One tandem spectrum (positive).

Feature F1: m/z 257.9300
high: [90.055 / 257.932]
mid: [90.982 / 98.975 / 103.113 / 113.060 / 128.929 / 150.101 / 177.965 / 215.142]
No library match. No confident formula. Precursor loses HPO3 to 177.965. Retention 2415 s.

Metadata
Species: Mus musculus; MERS coronavirus
MS platform: LTQ Orbitrap Velos
Study design: Lipidomics of lungs from hDPP4 transgenic mice infected with mouse-adapted icMERS-CoV at two doses, compared with mock-infected controls, sampled on days 2, 4 and 7. The study is part of a multi-omics compendium of host responses to viral infection.
Treatment: icMERS-CoV MA1 infection, 5x10^4 pfu
Dose: 5x10^4 pfu
Time: day 7
Strain: C57BL/6J-hDPP4
Method: lipidomics LC-MS/MS positive mode, LTQ Orbitrap Velos, HSS T3
Material: lung
Data set: Mouse lung lipidome response to an icMERS coronavirus MM001
Tags: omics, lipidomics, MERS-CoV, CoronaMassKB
